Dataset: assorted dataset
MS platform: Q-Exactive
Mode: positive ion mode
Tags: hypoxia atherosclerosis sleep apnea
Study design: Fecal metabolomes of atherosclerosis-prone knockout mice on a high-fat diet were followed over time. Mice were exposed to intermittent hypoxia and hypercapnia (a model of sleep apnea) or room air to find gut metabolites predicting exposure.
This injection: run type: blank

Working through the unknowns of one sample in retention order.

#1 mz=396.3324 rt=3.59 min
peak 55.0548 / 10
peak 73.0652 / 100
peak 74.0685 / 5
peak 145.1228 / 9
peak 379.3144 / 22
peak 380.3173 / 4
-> Assigned ions: 145.1228 C8H17O2+, 73.0652 C4H9O+, 55.0548 C4H7+. Likely 4-[4-[4-[4-(4-hydroxybutoxy)butoxy]butoxy]butoxy]butan-1-ol, OCCCCOCCCCOCCCCOCCCCOCCCCO (C20H42O6, [M+NH4]+). (p = 0.70).
Possible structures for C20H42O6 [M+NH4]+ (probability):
  4-[4-[4-[4-(4-hydroxybutoxy)butoxy]butoxy]butoxy]butan-1-ol, OCCCCOCCCCOCCCCOCCCCOCCCCO (70%)
  something else (30%)

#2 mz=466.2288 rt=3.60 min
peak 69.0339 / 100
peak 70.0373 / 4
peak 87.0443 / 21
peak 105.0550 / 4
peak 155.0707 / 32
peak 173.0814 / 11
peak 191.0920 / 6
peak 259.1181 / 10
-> Tentatively CC(O)CC(=O)OC(C)CC(=O)OC(C)CC(=O)OC(C)CC(=O)OC(C)CC(=O)O (C20H32O11, [M+NH4]+). (p = 0.68).
Possible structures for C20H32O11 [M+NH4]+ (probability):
  CC(O)CC(=O)OC(C)CC(=O)OC(C)CC(=O)OC(C)CC(=O)OC(C)CC(=O)O (68%)
  something else (32%)

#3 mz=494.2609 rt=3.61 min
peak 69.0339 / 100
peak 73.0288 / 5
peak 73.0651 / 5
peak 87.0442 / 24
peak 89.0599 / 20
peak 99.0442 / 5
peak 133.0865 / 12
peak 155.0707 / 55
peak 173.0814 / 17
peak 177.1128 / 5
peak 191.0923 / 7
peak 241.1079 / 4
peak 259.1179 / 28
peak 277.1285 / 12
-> Assigned ions: 155.0707 C8H11O3+, 69.0339 C4H5O+. C22H40NO11+; most likely C22H36O11 as [M+NH4]+. No structure assigned. (p = 0.81).
Possible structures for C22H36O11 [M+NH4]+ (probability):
  CCOC(=O)CC(C)OC(=O)CC(C)OC(=O)CC(C)OC(=O)CC(C)OC(=O)CC(C)O (in silico) (19%)
  something else (81%)

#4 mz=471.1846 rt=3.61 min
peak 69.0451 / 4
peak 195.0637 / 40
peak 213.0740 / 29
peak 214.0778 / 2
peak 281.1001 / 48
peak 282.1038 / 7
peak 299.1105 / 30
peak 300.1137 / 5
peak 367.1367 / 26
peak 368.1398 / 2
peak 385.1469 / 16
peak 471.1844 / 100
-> Fragment formulas: 299.1105 C12H20NaO7+, 281.1001 C12H18NaO6+, 213.0740 C8H14NaO5+, 195.0637 C8H12NaO4+. Likely CC(O)CC(=O)OC(C)CC(=O)OC(C)CC(=O)OC(C)CC(=O)OC(C)CC(=O)O (C20H32O11, [M+Na]+). (p = 0.77).
Possible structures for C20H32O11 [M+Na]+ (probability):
  CC(O)CC(=O)OC(C)CC(=O)OC(C)CC(=O)OC(C)CC(=O)OC(C)CC(=O)O (77%)
  something else (23%)

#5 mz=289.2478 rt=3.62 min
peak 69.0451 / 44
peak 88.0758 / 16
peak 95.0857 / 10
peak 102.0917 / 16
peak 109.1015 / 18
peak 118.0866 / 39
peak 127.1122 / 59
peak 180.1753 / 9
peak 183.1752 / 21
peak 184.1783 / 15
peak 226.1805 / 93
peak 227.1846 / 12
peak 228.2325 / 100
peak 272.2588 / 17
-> By mass alone: 127.1122 C8H15O+, 118.0866 C5H12NO2+, 88.0758 C4H10NO+, 69.0451 C3H5N2+. Formula candidates: C15H33N2O3+ (84% of fragment height).

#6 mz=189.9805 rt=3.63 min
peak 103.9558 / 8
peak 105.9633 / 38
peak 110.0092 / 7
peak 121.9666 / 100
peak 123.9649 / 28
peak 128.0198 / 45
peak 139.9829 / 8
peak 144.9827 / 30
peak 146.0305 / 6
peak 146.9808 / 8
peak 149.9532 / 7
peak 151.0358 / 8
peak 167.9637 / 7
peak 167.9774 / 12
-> Likely inorganic or metal-containing ion. (p = 0.80)

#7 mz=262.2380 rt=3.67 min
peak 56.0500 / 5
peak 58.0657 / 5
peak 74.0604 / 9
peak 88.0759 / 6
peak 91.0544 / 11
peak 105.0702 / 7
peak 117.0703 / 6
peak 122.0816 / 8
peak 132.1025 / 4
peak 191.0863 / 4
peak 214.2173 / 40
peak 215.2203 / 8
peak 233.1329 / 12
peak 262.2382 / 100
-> Assigned ions: 214.2173 C13H28NO+, 91.0544 C7H7+. C14H32NO3+; most likely C14H31NO3 as [M+H]+. No structure assigned. (p = 0.83).
Possible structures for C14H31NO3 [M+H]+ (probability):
  N,N-bis(2-hydroxyethyl)decan-1-amine oxide, CCCCCCCCCC[N+]([O-])(CCO)CCO (44%)
  something else (56%)

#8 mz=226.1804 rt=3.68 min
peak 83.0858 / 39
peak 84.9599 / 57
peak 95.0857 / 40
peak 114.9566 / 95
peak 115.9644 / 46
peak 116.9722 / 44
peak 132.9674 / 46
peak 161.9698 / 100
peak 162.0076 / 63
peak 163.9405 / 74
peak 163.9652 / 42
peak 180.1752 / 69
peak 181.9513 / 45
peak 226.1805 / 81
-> Neutral losses: CH2O2 to 180.1752. Tentative composition C13H24NO2+. This scan alone may not settle the call. Some main peaks are unassigned, so the spectrum may be mixed.

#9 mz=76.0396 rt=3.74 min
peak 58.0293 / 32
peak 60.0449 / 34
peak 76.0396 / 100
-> Neutral losses: H2O to 58.0293. C2H6NO2+; most likely C2H5NO2 as [M+H]+. No structure assigned.

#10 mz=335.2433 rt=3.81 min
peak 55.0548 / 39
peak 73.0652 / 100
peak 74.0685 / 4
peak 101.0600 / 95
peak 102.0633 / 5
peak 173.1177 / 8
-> Fragment formulas: 101.0600 C5H9O2+, 73.0652 C4H9O+. Tentative composition C17H35O6+. (p = 0.63).
Possible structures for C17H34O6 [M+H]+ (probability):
  CC(C)(C)OC(COC(=O)CCCCO)OC(CO)C(C)(C)C (14%)
  4-[2-[2-(2-propoxypropoxy)propoxy]propoxy]pentanoic acid, CCCOC(C)COC(C)COC(C)COC(C)CCC(=O)O (3%)
  something else (83%)

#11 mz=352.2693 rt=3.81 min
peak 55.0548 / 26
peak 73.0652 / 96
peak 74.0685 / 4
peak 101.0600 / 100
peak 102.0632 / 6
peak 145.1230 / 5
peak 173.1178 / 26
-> Formula candidates: C17H38NO6+ (81% of fragment height). If right, neutral C17H34O6, [M+NH4]+. Under C17H38NO6+: fragments: 173.1178 C9H17O3+, 101.0600 C5H9O2+, 73.0652 C4H9O+.

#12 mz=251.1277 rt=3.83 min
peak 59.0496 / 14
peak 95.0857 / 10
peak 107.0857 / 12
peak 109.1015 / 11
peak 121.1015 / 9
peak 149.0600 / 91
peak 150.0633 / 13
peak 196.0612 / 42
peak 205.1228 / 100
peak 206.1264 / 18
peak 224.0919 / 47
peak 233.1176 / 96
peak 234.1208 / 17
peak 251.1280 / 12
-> Neutral losses: H2O to 233.1176, CH2O2 to 205.1228. Assigned ions: 233.1176 C14H17O3+, 205.1228 C13H17O2+, 149.0600 C9H9O2+, 109.1015 C8H13+, 107.0857 C8H11+, 59.0496 C3H7O+. C14H19O4+; most likely C14H18O4 as [M+H]+. No structure assigned. (p = 0.81)

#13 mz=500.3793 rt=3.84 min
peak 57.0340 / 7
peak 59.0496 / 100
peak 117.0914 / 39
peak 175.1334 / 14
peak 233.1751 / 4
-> Fragments: 175.1334 C9H19O3+, 117.0914 C6H13O2+, 59.0496 C3H7O+, 57.0340 C3H5O+. Likely PPG (8), CC(O)COC(C)COC(C)COC(C)COC(C)COC(C)COC(C)COC(C)CO (C24H50O9, [M+NH4]+). (p = 0.72).
Possible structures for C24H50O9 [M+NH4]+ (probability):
  PPG (8), CC(O)COC(C)COC(C)COC(C)COC(C)COC(C)COC(C)COC(C)CO (72%)
  CC(O)COC(C)COC(C)COC(C)COCC(C)OCC(C)OCC(C)OCC(C)O (6%)
  something else (22%)

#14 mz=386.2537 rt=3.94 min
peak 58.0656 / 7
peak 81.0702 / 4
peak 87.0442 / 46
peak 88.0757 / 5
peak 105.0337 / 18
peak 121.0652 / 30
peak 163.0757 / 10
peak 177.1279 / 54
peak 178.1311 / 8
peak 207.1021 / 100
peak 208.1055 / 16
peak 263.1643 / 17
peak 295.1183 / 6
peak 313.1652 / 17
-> Peaks explained: 207.1021 C12H15O3+, 177.1279 C12H17O+, 121.0652 C8H9O+, 87.0442 C4H7O2+. Likely Cc1cc(CCC(=O)OCCOCCOCCO)cc(C(C)(C)C)c1O (C20H32O6, [M+NH4]+). (p = 0.77).
Possible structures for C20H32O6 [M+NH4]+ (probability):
  Cc1cc(CCC(=O)OCCOCCOCCO)cc(C(C)(C)C)c1O (77%)
  something else (23%)

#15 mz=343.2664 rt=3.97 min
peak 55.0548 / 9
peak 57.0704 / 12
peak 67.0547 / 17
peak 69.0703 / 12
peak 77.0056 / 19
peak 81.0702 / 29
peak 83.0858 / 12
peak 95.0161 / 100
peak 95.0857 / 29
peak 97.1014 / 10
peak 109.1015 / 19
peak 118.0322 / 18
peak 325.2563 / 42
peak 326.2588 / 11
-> Neutral losses: H2O to 325.2563. Fragment formulas: 325.2563 C20H37OS+, 109.1015 C8H13+, 95.0857 C7H11+, 95.0161 C2H7O2S+, 81.0702 C6H9+, 77.0056 C2H5OS+. C20H39O2S+; most likely C20H38O2S as [M+H]+. No structure assigned. (p = 0.73).
Possible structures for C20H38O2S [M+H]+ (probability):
  CCCCCC=CCC=CCCCCCCCCS(=O)CCO (in silico) (18%)
  something else (82%)
